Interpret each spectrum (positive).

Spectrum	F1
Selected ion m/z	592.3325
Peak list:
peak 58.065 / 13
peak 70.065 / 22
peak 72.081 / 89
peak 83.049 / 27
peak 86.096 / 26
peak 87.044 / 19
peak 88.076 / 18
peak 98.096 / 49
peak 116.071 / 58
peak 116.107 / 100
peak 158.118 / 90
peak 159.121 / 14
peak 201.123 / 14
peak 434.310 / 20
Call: Ranked ion formulas (unconfirmed): C28H50NO12+ 0.70. Under C28H50NO12+: fragments: 434.310 C22H44NO7+, 158.118 C8H16NO2+, 87.044 C4H7O2+, 83.049 C5H7O+. Retention time: 262 s.

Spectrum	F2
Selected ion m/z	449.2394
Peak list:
peak 70.065 / 100 C4H8N+
peak 72.081 / 55 C4H10N+
peak 74.060 / 26 C3H8NO+
peak 84.044 / 14 C4H6NO+
peak 84.081 / 8 C5H10N+
peak 86.096 / 48 C5H12N+
peak 102.055 / 10 C4H8NO2+
peak 110.071 / 33 C5H8N3+
peak 118.086 / 17 C5H12NO2+
peak 120.081 / 24 C8H10N+
peak 166.061 / 6 C7H8N3O2+
peak 203.103 / 39 C8H15N2O4+
peak 219.134 / 8 C9H19N2O4+
peak 251.150 / 8
Call: Likely formula C22H32N4O6 ([M+H]+, ion C22H33N4O6+). Class: Polypeptides. This scan alone may not settle the call. Retention time: 220 s.
Candidates for C22H32N4O6 [M+H]+, with the chance of each: CC(C)C(N)C(=O)NC(Cc1ccccc1)C(=O)N1CCCC1C(=O)NC(CO)C(=O)O (in silico): 0.19 | other: 0.81

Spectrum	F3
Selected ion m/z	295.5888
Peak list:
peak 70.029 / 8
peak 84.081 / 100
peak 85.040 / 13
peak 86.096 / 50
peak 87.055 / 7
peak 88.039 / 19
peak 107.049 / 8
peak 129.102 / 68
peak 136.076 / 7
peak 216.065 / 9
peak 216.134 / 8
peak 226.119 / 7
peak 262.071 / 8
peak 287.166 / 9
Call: Fragments with one fitting formula: 88.039 C3H6NO2+, 87.055 C3H7N2O+, 86.096 C5H12N+, 85.040 C3H5N2O+, 84.081 C5H10N+, 70.029 C3H4NO+. Retention time: 64 s.

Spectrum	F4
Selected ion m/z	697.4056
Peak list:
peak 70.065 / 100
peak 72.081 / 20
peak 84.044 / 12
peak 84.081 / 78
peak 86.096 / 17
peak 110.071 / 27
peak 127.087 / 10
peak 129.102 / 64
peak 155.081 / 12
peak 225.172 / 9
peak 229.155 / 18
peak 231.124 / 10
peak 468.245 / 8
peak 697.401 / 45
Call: Fragments with one fitting formula: 155.081 C7H11N2O2+, 129.102 C6H13N2O+, 127.087 C6H11N2O+, 110.071 C5H8N3+, 86.096 C5H12N+, 84.081 C5H10N+, 84.044 C4H6NO+, 72.081 C4H10N+, 70.065 C4H8N+. Retention time: 237 s.

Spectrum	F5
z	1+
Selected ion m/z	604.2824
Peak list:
peak 70.065 / 30 C4H8N+
peak 72.081 / 42 C4H10N+
peak 84.044 / 62 C4H6NO+
peak 84.081 / 20 C5H10N+
peak 86.096 / 81 C5H12N+
peak 101.071 / 19 C4H9N2O+
peak 102.055 / 35 C4H8NO2+
peak 118.086 / 25 C5H12NO2+
peak 183.113 / 24 C9H15N2O2+
peak 201.123 / 100 C9H17N2O3+
peak 229.118 / 60 C10H17N2O4+
peak 259.092 / 19 C10H15N2O6+
peak 358.161 / 28 C15H24N3O7+
peak 487.205 / 15
Call: Tentatively CC(C)C(NC(=O)C(N)CCC(=O)O)C(=O)NC(C(=O)NC(CCC(=O)O)C(=O)NC(CCC(=O)O)C(=O)O)C(C)C or a related isomer (C25H41N5O12, [M+H]+). Class: Polypeptides. Retention time: 223 s.

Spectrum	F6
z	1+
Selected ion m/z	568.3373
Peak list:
peak 66.027 / 6
peak 66.089 / 5
peak 74.886 / 7
peak 81.070 / 7 C6H9+
peak 86.096 / 34 C5H12N+
peak 97.858 / 7
peak 104.107 / 100 C5H14NO+
peak 135.029 / 6
peak 144.906 / 7
peak 146.982 / 12 C2H5NaO4P+
peak 485.449 / 8
peak 509.263 / 46 C25H43NaO7P+ loss of C3H9N
peak 529.841 / 8
peak 568.339 / 35 C28H52NNaO7P+ precursor
Call: A weak lead: LPC 20:3, C28H52NO7P, [M+Na]+. Retention time: 453 s.

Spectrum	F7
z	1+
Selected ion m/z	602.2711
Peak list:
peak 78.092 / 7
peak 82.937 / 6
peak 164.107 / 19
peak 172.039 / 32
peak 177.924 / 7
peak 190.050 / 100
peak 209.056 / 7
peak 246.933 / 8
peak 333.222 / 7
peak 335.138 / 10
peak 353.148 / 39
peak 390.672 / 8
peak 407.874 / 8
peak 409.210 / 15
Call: Fragments with one fitting formula: 164.107 C10H14NO+. Ranked ion formulas (unconfirmed): C30H40N3O10+ 0.16. Retention time: 329 s.

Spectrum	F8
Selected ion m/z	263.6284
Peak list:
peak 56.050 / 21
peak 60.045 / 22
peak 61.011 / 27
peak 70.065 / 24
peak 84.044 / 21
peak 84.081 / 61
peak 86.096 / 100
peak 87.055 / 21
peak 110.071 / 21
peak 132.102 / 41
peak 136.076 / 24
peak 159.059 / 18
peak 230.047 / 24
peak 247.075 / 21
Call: Fragments with one fitting formula: 60.045 C2H6NO+, 56.050 C3H6N+. Retention time: 64 s.

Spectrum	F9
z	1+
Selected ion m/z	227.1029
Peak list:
peak 50.947 / 5
peak 70.065 / 56 C4H8N+
peak 84.044 / 88 C4H6NO+
peak 116.071 / 100 C5H10NO2+
peak 124.014 / 8
peak 135.997 / 7
peak 181.097 / 17 C9H13N2O2+ loss of CH2O2
peak 227.102 / 32 C10H15N2O4+ precursor
Call: Tentatively PyroGlu-Pro, O=C1CCC(C(=O)N2CCCC2C(=O)O)N1 or a related isomer (C10H14N2O4, [M+H]+). Class: Carboxylic acids and derivatives. Retention time: 134 s.
Candidates, with the chance of each: PyroGlu-Pro, O=C1CCC(C(=O)N2CCCC2C(=O)O)N1 as [M+H]+: 0.58 | Glu-Pro, NC(CCC(=O)O)C(=O)N1CCCC1C(=O)O as [M+H-H2O]+: 0.06 | other: 0.36

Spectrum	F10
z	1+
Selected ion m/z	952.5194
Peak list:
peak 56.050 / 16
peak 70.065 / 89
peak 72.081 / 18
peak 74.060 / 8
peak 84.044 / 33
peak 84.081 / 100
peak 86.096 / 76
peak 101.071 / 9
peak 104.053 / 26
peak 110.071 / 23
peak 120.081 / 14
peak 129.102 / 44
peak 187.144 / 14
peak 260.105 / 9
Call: Fragments with one fitting formula: 129.102 C6H13N2O+, 120.081 C8H10N+, 110.071 C5H8N3+, 101.071 C4H9N2O+, 86.096 C5H12N+, 84.081 C5H10N+, 84.044 C4H6NO+, 74.060 C3H8NO+, 72.081 C4H10N+, 70.065 C4H8N+, 56.050 C3H6N+. Retention time: 262 s.

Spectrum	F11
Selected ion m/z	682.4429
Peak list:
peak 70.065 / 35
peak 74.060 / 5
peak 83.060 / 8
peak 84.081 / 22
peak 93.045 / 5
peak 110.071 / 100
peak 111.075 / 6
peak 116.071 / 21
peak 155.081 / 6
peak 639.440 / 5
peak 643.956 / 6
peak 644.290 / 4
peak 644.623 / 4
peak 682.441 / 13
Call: Likely formula C31H56N10O7 ([M+H]+, ion C31H57N10O7+). The selected precursor is its M+1 isotope peak. Retention time: 180 s.

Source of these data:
Organism: Homo sapiens
Acquired on: Q Exactive
Treatment: after Trikafta
Clinical group: cystic fibrosis
Study: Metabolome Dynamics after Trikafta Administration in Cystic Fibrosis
